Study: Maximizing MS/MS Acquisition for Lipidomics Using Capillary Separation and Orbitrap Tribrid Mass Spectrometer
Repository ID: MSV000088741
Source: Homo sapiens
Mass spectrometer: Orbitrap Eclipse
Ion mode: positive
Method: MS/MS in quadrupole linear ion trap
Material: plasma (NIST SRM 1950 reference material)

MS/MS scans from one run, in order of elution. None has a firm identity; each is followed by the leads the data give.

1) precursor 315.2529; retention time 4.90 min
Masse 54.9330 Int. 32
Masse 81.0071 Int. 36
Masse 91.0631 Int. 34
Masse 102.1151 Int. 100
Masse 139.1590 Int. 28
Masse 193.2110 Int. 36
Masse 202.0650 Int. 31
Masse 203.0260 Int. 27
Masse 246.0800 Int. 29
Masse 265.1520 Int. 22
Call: Formula: undetermined. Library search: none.

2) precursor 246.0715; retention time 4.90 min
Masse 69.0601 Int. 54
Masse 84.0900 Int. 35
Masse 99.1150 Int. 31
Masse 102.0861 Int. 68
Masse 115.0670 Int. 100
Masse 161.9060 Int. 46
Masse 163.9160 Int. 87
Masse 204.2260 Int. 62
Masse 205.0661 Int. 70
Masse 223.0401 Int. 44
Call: Formula: undetermined. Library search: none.

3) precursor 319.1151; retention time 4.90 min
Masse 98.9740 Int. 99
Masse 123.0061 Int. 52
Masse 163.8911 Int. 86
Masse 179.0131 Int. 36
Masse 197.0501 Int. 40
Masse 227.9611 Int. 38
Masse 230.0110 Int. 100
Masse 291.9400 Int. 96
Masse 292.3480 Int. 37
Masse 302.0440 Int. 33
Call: Ion formula probably C15H20NaO6+. Some main peaks are unassigned, so the spectrum may be mixed.

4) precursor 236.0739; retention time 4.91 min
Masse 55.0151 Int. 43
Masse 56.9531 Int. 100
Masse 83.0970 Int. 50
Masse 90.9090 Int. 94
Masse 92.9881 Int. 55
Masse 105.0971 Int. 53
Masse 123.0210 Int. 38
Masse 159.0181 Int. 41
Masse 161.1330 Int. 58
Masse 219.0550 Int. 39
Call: Ion formula probably C12H14NO2S+. Some main peaks are unassigned, so the spectrum may be mixed.

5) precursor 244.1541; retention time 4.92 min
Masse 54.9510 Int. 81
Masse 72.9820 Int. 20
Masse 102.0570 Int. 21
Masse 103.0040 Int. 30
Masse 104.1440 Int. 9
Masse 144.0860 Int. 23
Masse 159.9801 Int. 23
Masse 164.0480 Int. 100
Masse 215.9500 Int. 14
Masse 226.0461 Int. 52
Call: The ion is C12H22NO4+. This scan alone may not settle the call. Some main peaks are unassigned, so the spectrum may be mixed.

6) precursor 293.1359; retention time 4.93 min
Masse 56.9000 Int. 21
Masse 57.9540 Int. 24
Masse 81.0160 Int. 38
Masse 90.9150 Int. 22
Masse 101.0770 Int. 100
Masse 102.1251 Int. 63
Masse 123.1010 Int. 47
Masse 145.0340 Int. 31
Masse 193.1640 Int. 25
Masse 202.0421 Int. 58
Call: Formula: undetermined. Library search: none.

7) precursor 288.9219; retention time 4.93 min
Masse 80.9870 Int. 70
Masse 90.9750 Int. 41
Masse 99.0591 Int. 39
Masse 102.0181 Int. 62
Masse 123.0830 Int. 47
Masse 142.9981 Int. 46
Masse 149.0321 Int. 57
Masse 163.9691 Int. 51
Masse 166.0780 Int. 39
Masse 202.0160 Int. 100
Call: Formula: undetermined. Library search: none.

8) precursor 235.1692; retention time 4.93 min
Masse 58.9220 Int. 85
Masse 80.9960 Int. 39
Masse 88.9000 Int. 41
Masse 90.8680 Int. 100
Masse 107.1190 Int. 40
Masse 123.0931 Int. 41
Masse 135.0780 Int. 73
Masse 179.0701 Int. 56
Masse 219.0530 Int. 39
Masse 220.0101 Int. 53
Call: Ion formula probably C15H23O2+. Some main peaks are unassigned, so the spectrum may be mixed.

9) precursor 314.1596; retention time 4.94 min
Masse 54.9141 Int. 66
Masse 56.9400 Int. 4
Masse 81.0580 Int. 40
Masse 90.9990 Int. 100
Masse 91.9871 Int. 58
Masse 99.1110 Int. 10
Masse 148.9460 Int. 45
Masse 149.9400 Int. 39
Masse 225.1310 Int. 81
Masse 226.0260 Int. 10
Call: Ion formula probably C15H24NO6+. This scan alone may not settle the call. Some main peaks are unassigned, so the spectrum may be mixed.

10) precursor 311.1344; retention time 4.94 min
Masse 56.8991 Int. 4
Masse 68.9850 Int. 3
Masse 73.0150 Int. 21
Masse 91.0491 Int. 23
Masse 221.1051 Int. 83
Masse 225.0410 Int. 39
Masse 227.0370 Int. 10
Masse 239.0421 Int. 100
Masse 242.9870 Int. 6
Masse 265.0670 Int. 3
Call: Reads as siloxane background ion. This scan alone may not settle the call. (p = 0.93)

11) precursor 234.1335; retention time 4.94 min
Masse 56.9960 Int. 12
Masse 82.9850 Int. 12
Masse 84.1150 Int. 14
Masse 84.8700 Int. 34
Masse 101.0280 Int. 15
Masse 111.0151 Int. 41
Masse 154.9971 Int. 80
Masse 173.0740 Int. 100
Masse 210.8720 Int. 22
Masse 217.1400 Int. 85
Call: Ion formula probably C10H20NO5+. Some main peaks are unassigned, so the spectrum may be mixed.

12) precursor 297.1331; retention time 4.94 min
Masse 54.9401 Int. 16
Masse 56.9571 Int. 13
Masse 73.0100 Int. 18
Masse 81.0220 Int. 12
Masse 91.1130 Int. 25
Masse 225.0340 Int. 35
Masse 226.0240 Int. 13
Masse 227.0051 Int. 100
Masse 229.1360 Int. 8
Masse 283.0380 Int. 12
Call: Ion formula probably C15H21O6+. This ion alone may not settle the call. Some main peaks are unassigned, so the spectrum may be mixed.

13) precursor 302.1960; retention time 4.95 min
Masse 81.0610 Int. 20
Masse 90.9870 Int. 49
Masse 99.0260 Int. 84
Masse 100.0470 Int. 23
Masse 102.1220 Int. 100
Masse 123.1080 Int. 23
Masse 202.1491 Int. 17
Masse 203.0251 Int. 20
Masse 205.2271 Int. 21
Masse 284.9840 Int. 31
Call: Ion formula probably C15H28NO5+. Some main peaks are unassigned, so the spectrum may be mixed.

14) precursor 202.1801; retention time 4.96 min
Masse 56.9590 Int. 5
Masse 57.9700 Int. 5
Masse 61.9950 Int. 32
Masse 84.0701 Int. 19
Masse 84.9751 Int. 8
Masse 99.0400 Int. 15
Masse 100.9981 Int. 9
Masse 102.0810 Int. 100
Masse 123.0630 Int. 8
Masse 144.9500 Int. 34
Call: Ion formula probably C11H24NO2+. Some main peaks are unassigned, so the spectrum may be mixed.

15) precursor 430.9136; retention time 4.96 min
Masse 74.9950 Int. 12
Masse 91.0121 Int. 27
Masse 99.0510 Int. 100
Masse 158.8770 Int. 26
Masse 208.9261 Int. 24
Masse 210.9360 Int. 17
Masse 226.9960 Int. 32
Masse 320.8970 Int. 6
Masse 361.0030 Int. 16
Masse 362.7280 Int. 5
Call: Reads as inorganic or metal-containing ion. This scan alone may not settle the call. (p = 0.78)
